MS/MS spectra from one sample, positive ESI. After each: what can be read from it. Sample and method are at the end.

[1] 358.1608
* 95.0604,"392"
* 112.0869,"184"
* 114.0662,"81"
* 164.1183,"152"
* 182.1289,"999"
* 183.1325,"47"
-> Best ion formula, uncertain: C15H24N3O7+. Confidence 0.58. Retention time: 23 s.
Fragment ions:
182.1289 = C9H16N3O+
164.1183 = C9H14N3+
114.0662 = C4H8N3O+
112.0869 = C5H10N3+
95.0604 = C5H7N2+

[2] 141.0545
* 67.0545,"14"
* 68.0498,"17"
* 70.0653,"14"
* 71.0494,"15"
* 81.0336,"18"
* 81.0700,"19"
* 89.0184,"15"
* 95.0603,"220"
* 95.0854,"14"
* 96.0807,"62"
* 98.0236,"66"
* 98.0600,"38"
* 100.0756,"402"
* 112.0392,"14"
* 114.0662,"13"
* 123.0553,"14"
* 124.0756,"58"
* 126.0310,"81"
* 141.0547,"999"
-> Ion C7H9O3+, likely [M+H]+ of C7H8O3; structure open. Retention time: 33 s.

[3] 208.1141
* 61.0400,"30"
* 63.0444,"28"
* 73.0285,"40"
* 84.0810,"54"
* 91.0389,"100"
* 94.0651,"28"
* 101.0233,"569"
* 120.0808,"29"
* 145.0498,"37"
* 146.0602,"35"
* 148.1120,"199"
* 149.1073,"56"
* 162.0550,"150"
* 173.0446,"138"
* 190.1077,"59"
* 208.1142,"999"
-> Low-mass fragments fit 148.1120 C10H14N+, 120.0808 C8H10N+, 84.0810 C5H10N+. Retention time: 39 s.

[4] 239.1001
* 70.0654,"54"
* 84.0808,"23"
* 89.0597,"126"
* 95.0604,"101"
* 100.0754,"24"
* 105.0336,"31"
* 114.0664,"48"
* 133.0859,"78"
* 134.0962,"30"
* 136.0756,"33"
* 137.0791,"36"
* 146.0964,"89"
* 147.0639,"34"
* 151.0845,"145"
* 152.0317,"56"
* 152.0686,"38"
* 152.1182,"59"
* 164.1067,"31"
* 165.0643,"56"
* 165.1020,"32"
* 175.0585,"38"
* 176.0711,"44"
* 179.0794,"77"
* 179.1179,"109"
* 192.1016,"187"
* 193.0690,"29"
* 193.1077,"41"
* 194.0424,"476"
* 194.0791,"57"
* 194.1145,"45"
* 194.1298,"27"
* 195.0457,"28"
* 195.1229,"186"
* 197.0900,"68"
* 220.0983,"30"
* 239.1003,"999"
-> Best ion formula, uncertain: C9H16N2NaO4+. Confidence 0.68. Retention time: 30 s.
Fragment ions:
239.1003 = precursor
197.0900 = C7H14N2NaO3+ loss of C2H2O
194.0791 = C8H13NNaO3+ loss of CH3NO
194.0424 = C7H9NNaO4+ loss of C2H7N
179.0794 = C7H12N2NaO2+ loss of C2H4O2
165.1020 = C9H13N2O+ loss of H3NaO3
165.0643 = C6H10N2NaO2+ loss of C3H6O2
152.0686 = C6H11NNaO2+ loss of C3H5NO2
152.0317 = C5H7NNaO3+ loss of C4H9NO
151.0845 = C6H12N2NaO+ loss of C3H4O3
136.0756 = C8H10NO+
133.0859 = C6H13O3+
105.0336 = C7H5O+
100.0754 = C5H10NO+
95.0604 = C5H7N2+
89.0597 = C4H9O2+
84.0808 = C5H10N+
70.0654 = C4H8N+
Structure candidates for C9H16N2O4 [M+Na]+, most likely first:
2,5-Bis(acetylamino)pentanoic acid, CC(=O)NCCCC(NC(C)=O)C(=O)O: 35%
none of these: 65%

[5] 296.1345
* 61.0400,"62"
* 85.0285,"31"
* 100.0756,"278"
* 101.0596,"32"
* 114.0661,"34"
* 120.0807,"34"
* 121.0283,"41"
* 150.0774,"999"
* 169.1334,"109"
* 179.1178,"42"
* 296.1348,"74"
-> Ion C12H18N5O4+, likely [M+H]+ of C12H17N5O4; structure open. Class: Purine nucleosides. Confidence 0.87. Retention time: 45 s.
Fragment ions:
296.1348 = precursor
179.1178 = C10H15N2O+
169.1334 = C9H17N2O+
150.0774 = C6H8N5+
121.0283 = C7H5O2+
100.0756 = C5H10NO+
Structure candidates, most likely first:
N(6),2'-O-dimethyladenosine, CNc1ncnc2c1ncn2C1OC(CO)C(O)C1OC as [M+H]+: 13%
CNc1ncnc2c1ncn2C1OC(CO)C(OC)C1O as [M+H]+: 7%
COC1C(O)C(CO)OC1[n+]1cn(C)c2c(N)ncnc21 as [M]+: 3%
none of these: 77%

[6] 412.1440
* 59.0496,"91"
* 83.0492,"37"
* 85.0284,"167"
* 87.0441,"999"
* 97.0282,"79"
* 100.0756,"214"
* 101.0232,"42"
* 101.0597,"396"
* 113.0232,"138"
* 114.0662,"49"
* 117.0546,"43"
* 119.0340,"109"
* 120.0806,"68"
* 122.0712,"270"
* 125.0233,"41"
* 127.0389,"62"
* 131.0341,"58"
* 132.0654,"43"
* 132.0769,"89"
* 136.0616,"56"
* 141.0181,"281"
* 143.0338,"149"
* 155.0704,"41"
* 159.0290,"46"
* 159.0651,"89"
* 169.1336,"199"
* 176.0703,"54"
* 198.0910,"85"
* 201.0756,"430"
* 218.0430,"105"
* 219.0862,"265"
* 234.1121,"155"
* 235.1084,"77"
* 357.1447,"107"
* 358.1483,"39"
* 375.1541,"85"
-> Low-mass fragments fit 169.1336 C9H17N2O+, 136.0616 C5H6N5+, 127.0389 C6H7O3+, 122.0712 C6H8N3+, 120.0806 C8H10N+, 119.0340 C4H7O4+, 113.0232 C5H5O3+, 101.0597 C5H9O2+, 100.0756 C5H10NO+, 97.0282 C5H5O2+, 87.0441 C4H7O2+, 85.0284 C4H5O2+, 59.0496 C3H7O+. Retention time: 35 s.

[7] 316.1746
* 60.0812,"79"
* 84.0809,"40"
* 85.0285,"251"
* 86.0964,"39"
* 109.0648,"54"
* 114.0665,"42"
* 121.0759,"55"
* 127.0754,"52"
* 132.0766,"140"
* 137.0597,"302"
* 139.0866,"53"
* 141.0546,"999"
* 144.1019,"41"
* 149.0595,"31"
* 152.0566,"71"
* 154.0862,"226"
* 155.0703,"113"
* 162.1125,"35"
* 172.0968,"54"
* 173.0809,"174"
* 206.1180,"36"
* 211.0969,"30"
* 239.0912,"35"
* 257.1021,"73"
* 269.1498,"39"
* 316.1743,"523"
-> Tentatively the lipid CAR 8:2;O2 (C15H25NO6, [M+H]+). Confidence 0.54. Retention time: 43 s.
Fragment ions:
316.1743 = precursor
257.1021 = C12H17O6+ loss of C3H9N
173.0809 = C8H13O4+
172.0968 = C8H14NO3+
155.0703 = C8H11O3+
154.0862 = C8H12NO2+
144.1019 = C7H14NO2+
141.0546 = C7H9O3+
137.0597 = C8H9O2+
127.0754 = C7H11O2+
109.0648 = C7H9O+
85.0285 = C4H5O2+
84.0809 = C5H10N+
60.0812 = C3H10N+

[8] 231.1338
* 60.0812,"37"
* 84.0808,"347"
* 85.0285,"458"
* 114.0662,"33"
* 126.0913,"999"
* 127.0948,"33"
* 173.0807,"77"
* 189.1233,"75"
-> Likely N,N'-Diacetyl-lysine, CC(=O)NCCCCC(NC(C)=O)C(=O)O (C10H18N2O4, [M+H]+). Class: Carboxylic acids and derivatives. Confidence 0.74. Retention time: 31 s.
Fragment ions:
189.1233 = C8H17N2O3+ loss of C2H2O
173.0807 = C8H13O4+ loss of C2H6N2
126.0913 = C7H12NO+
85.0285 = C4H5O2+
84.0808 = C5H10N+
Structure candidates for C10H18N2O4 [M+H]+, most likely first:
N,N'-Diacetyl-lysine, CC(=O)NCCCCC(NC(C)=O)C(=O)O: 74%
none of these: 26%

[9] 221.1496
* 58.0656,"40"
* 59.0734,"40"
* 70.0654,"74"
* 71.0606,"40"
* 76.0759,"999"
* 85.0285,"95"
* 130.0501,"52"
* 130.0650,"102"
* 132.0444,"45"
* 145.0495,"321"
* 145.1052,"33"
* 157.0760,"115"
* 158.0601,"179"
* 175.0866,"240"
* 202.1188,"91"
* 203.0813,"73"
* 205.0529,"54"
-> Best ion formula, uncertain: C9H21N2O4+. Confidence 0.86. Retention time: 21 s.
Fragment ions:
85.0285 = C4H5O2+
76.0759 = C3H10NO+
71.0606 = C3H7N2+
70.0654 = C4H8N+
58.0656 = C3H8N+

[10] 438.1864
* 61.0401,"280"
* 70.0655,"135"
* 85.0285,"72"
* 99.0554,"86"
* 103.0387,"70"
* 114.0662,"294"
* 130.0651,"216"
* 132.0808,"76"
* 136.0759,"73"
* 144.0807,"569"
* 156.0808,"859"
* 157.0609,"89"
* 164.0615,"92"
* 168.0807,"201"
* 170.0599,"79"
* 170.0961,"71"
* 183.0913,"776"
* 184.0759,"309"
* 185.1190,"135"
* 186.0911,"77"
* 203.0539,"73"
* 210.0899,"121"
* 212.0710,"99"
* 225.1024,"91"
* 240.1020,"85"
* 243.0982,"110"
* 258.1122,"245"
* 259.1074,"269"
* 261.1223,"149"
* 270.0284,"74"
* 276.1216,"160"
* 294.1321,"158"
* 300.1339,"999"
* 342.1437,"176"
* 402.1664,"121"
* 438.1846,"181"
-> Precursor loses 2 H2O to 402.1664. Candidate ion formulas, none certain: C20H28N3O8+, score 0.62. Top candidate: [M+H]+ of C20H27N3O8. Assuming C20H28N3O8+: fragment formulas: 402.1664 C20H24N3O6+, 342.1437 C18H20N3O4+, 300.1339 C16H18N3O3+, 294.1321 C15H20NO5+, 261.1223 C14H17N2O3+, 259.1074 C14H15N2O3+, 258.1122 C15H16NO3+, 243.0982 C10H15N2O5+, 240.1020 C15H14NO2+, 225.1024 C14H13N2O+, 212.0710 C13H10NO2+, 186.0911 C12H12NO+, 184.0759 C12H10NO+, 183.0913 C12H11N2+, 170.0961 C12H12N+, 170.0599 C11H8NO+, 168.0807 C12H10N+, 157.0609 C6H9N2O3+, 156.0808 C11H10N+, 144.0807 C10H10N+, 136.0759 C8H10NO+, 132.0808 C9H10N+, 130.0651 C9H8N+, 114.0662 C4H8N3O+, 103.0387 C4H7O3+, 99.0554 C4H7N2O+, 85.0285 C4H5O2+, 70.0655 C4H8N+. Retention time: 36 s.

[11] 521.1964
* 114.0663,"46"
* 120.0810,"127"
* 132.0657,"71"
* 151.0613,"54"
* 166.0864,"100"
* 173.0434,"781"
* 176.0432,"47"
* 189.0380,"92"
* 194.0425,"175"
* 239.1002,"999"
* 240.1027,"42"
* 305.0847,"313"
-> Low-mass fragments fit 151.0613 C6H7N4O+, 132.0657 C5H10NO3+, 120.0810 C8H10N+. Retention time: 28 s.

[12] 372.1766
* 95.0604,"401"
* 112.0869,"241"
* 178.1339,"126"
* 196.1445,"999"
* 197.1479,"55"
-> Precursor loses C6H8O6 to 196.1445. Candidate ion formulas, none certain: C16H26N3O7+, score 0.67; C17H30N3O2S2+, score 0.22. Top candidate: [M+H]+ of C16H25N3O7. Assuming C16H26N3O7+: peaks explained: 196.1445 C10H18N3O+, 178.1339 C10H16N3+, 112.0869 C5H10N3+, 95.0604 C5H7N2+. Retention time: 31 s.

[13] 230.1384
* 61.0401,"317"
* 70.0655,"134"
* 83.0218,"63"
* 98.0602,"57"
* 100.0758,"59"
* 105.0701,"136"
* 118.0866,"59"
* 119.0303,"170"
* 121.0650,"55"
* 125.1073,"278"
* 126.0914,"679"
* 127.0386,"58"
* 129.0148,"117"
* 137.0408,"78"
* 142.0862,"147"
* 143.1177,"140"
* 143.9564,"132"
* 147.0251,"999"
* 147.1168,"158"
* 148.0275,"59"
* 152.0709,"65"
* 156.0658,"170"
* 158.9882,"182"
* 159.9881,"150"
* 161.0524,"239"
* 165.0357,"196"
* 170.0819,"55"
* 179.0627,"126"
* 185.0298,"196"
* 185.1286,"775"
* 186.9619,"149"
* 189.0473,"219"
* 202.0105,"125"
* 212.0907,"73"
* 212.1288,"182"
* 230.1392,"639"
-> Best ion formula, uncertain: C11H20NO4+. Another ion of the same compound would help confirm this. Much of the strong signal is not assigned to this ion. Retention time: 12 s.

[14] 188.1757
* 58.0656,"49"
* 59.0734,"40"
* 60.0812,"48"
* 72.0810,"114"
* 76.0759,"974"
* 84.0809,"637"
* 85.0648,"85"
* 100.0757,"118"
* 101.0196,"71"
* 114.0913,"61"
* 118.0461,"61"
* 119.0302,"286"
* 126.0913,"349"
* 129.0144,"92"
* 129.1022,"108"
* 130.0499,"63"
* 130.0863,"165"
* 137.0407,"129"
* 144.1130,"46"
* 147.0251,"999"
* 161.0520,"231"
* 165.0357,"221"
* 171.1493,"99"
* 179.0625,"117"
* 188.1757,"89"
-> Composition C9H22N3O+; not identified further. Much of the strong signal is not assigned to this ion. Retention time: 19 s.

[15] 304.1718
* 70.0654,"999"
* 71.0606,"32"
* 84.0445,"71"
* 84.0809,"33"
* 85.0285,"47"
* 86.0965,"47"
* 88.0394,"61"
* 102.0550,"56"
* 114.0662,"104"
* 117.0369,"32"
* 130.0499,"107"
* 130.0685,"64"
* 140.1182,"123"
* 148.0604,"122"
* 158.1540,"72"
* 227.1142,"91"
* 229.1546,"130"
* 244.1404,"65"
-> Low-mass fragments fit 158.1540 C9H20NO+, 102.0550 C4H8NO2+, 88.0394 C3H6NO2+, 84.0445 C4H6NO+, 70.0654 C4H8N+. Commonly read as 70.0654 (proline immonium), though other structures fit. Retention time: 21 s.

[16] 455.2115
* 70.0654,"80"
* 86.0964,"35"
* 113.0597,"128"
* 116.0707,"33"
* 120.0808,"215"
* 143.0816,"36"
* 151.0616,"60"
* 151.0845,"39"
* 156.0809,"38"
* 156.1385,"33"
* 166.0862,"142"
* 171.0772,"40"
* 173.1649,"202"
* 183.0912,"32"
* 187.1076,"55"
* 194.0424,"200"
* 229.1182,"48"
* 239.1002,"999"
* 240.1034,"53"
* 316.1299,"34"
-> Likely 2,5-Bis(acetylamino)pentanoic acid, CC(=O)NCCCC(NC(C)=O)C(=O)O (C9H16N2O4, [2M+Na]+). Class: Carboxylic acids and derivatives. Another ion of the same compound would help confirm this. Confidence 0.82. Retention time: 27 s.
Fragment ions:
239.1002 = C9H16N2NaO4+
229.1182 = C10H17N2O4+
194.0424 = C7H9NNaO4+
187.1076 = C8H15N2O3+
173.1649 = C9H21N2O+
166.0862 = C9H12NO2+
151.0616 = C6H7N4O+
120.0808 = C8H10N+
113.0597 = C6H9O2+
70.0654 = C4H8N+

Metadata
Species: Homo sapiens
Mass spectrometer: Q Exactive
Run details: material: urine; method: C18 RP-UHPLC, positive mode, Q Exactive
Data set: IIN - Seed Urine Data
Tags: Urine, Diabetes, Human
